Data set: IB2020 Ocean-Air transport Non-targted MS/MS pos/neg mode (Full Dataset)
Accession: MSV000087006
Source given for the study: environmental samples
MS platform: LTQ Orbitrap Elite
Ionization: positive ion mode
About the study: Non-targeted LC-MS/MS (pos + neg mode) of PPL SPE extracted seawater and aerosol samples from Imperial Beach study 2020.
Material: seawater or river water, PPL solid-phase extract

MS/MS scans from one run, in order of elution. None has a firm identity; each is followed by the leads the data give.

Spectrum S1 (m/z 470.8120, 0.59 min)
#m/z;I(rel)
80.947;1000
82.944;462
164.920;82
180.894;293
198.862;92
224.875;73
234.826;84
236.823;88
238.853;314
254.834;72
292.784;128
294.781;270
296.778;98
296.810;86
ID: Likely inorganic or metal-containing ion. Estimated probability 0.65.

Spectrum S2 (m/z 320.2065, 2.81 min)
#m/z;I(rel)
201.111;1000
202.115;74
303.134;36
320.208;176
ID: Formula candidates: C15H30NO6+, score 0.41. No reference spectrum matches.

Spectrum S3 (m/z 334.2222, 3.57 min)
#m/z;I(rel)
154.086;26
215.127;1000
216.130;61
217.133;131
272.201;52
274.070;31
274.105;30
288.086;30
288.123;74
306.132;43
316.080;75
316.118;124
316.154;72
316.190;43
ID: Best ion formula, uncertain: C16H32NO6+. This ion alone may not settle the call. Estimated probability 0.57.
Peak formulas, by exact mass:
  m/z 215.127 C11H19O4+

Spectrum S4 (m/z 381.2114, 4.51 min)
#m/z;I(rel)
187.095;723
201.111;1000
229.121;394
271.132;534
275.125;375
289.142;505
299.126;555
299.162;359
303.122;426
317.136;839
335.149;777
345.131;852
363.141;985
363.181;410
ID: Best ion formula, uncertain: C17H33O9+. This ion alone may not settle the call.

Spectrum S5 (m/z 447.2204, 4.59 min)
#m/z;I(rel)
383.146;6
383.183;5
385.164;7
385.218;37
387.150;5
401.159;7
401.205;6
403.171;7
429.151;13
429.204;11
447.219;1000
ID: Best ion formula, uncertain: C19H36NaO10+. This ion alone may not settle the call.

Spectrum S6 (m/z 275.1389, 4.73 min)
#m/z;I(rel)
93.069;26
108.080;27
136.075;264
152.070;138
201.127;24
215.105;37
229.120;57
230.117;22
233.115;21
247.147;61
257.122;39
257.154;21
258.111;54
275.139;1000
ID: Best ion formula, uncertain: C15H19N2O3+. Estimated probability 0.63.
Peak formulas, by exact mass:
  m/z 93.069 C7H9+
  m/z 108.080 C7H10N+
  m/z 136.075 C8H10NO+
  m/z 152.070 C8H10NO2+
  m/z 201.127 C14H17O+
  m/z 215.105 C14H15O2+
  m/z 230.117 C14H16NO2+
  m/z 258.111 C15H16NO3+
  m/z 275.139 C15H19N2O3+ (precursor)

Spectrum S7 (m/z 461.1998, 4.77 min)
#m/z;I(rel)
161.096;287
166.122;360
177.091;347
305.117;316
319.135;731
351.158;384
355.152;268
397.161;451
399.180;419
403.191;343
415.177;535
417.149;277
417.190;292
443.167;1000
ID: By mass alone: 166.122 C10H16NO+. No formula scored well. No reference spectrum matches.

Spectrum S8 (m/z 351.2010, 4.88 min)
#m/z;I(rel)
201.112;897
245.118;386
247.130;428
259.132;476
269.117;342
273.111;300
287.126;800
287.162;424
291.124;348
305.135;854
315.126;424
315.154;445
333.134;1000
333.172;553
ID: The ion is C16H31O8+. A better scan would help confirm this.

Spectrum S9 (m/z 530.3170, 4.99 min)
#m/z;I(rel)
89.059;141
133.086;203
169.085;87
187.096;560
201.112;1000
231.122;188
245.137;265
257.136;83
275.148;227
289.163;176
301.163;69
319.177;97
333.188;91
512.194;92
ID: Ion C23H48NO12+, likely [M+NH4]+ of C23H44O12; structure open. Estimated probability 0.89.
Peak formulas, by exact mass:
  m/z 89.059 C4H9O2+
  m/z 133.086 C6H13O3+
  m/z 169.085 C9H13O3+
  m/z 187.096 C9H15O4+
  m/z 201.112 C10H17O4+
  m/z 231.122 C11H19O5+
  m/z 245.137 C12H21O5+
  m/z 257.136 C13H21O5+
  m/z 275.148 C13H23O6+
  m/z 289.163 C14H25O6+

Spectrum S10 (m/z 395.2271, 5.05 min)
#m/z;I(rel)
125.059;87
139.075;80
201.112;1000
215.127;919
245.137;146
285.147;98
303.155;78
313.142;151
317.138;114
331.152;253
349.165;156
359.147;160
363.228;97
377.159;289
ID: Best ion formula, uncertain: C18H35O9+. This ion alone may not settle the call. Estimated probability 0.67.
Peak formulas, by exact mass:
  m/z 125.059 C7H9O2+
  m/z 139.075 C8H11O2+
  m/z 201.112 C10H17O4+
  m/z 215.127 C11H19O4+
  m/z 245.137 C12H21O5+

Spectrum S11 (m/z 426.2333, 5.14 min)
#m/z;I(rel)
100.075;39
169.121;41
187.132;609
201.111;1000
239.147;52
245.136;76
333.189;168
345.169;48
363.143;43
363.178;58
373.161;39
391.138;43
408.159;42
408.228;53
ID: Formula candidates: C18H36NO10+, score 0.33. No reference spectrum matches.

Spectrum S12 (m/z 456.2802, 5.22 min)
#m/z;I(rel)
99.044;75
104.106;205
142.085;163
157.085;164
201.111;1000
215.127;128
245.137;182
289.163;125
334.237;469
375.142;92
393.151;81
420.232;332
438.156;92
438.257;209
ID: By mass alone: 157.085 C8H13O3+, 142.085 C7H12NO2+, 104.106 C5H14NO+, 99.044 C5H7O2+. No formula scored well. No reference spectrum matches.

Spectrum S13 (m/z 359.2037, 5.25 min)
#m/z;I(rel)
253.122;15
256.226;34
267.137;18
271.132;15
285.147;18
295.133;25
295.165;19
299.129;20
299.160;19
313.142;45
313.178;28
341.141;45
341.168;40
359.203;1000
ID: No formula scored well. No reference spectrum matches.

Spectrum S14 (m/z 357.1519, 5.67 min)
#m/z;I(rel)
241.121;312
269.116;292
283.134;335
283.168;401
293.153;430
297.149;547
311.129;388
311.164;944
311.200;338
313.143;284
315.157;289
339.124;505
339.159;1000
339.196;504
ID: Reads as calcium adduct ion (CaC15H29N2O3S+). Estimated probability 0.53.

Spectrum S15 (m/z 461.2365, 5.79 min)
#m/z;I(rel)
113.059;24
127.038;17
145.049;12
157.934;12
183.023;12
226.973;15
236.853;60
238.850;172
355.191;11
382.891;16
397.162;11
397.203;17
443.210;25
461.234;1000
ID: By mass alone: 145.049 C6H9O4+, 127.038 C6H7O3+, 113.059 C6H9O2+. No formula scored well. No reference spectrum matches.

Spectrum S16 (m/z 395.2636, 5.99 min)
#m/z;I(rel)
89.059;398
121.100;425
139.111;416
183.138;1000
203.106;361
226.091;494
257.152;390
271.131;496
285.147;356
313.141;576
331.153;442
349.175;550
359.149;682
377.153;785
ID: Best ion formula, uncertain: C19H39O8+.

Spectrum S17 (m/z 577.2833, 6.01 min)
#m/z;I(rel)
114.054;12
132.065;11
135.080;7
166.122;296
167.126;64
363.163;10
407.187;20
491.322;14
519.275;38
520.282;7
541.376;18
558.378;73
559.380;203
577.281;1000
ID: The ion is C25H46NaO13+. This ion alone may not settle the call.

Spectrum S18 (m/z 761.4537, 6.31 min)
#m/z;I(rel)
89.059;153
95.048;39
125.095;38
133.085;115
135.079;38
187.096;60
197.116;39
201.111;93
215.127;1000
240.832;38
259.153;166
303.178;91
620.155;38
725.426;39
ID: Ion C35H69O17+, likely [M+H]+ of C35H68O17; structure open. Estimated probability 0.88.
Peak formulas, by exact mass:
  m/z 89.059 C4H9O2+
  m/z 133.085 C6H13O3+
  m/z 187.096 C9H15O4+
  m/z 201.111 C10H17O4+
  m/z 215.127 C11H19O4+
  m/z 259.153 C13H23O5+
Candidates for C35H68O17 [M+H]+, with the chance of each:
  O=C(O)CCCCCCCC(=O)OCCOCCOCCOCCOCCOCCOCCOCCOCCOCCOCCOCCOCCO (in silico) (0.19)
  other (0.81)

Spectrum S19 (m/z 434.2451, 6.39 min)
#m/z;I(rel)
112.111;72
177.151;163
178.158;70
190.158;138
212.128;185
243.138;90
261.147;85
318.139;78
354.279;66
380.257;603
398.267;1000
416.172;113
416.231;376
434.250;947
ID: Precursor loses HCl to 398.267. By mass alone: 112.111 C7H14N+. No formula scored well. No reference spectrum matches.

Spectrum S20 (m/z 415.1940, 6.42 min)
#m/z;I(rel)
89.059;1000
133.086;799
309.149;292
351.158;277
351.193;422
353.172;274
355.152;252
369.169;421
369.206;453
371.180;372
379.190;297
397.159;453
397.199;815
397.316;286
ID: By mass alone: 133.086 C6H13O3+, 89.059 C4H9O2+. No formula scored well. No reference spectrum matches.

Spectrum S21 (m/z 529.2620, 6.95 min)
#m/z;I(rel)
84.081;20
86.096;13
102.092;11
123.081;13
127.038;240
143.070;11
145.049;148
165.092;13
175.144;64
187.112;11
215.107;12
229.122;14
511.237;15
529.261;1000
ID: By mass alone: 145.049 C6H9O4+, 127.038 C6H7O3+, 86.096 C5H12N+, 84.081 C5H10N+. No formula scored well. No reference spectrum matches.

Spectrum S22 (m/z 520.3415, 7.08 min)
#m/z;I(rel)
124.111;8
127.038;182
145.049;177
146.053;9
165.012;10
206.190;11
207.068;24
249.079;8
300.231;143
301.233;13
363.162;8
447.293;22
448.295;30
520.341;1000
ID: By mass alone: 145.049 C6H9O4+, 127.038 C6H7O3+. No formula scored well. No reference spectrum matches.

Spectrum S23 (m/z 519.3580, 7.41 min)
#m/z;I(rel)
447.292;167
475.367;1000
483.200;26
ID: Best ion formula, uncertain: C33H47N2O3+. A better scan would help confirm this. Estimated probability 0.90.
Peak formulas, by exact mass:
  m/z 475.367 C32H47N2O+

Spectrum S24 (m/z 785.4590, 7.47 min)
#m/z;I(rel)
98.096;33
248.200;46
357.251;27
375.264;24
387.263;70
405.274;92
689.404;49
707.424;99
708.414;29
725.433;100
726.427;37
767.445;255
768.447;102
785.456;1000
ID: Precursor loses H2O to 767.445. By mass alone: 98.096 C6H12N+. No formula scored well. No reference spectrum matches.

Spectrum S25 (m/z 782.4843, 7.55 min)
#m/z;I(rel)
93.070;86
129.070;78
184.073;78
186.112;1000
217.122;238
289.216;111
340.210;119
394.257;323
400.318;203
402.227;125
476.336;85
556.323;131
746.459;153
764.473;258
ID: Precursor loses H2O to 764.473, 2 H2O to 746.459. By mass alone: 129.070 C10H9+, 93.070 C7H9+. No formula scored well. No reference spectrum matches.

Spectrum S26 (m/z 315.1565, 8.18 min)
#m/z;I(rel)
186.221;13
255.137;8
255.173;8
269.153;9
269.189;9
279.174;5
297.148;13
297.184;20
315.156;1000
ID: The ion is C17H24NaO4+. This ion alone may not settle the call.

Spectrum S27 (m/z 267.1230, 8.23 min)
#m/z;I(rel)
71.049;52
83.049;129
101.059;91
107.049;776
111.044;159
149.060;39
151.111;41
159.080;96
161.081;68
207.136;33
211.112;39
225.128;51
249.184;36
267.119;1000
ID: Formula candidates: C14H19O5+, score 0.58. Assuming C14H19O5+: peaks explained: 161.081 C7H13O4+, 159.080 C11H11O+, 151.111 C10H15O+, 149.060 C9H9O2+, 111.044 C6H7O2+, 107.049 C7H7O+, 101.059 C5H9O2+, 83.049 C5H7O+, 71.049 C4H7O+. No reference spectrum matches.

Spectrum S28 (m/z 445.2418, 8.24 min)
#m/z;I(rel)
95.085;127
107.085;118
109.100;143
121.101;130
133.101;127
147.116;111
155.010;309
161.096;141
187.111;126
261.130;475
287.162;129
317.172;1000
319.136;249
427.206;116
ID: By mass alone: 147.116 C11H15+, 133.101 C10H13+, 121.101 C9H13+, 109.100 C8H13+, 107.085 C8H11+, 95.085 C7H11+. No formula scored well. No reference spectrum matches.

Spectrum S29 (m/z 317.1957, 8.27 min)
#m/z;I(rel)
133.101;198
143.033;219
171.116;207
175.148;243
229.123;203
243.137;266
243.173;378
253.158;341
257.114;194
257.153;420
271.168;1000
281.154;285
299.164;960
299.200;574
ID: Best ion formula, uncertain: C16H29O6+. This ion alone may not settle the call.
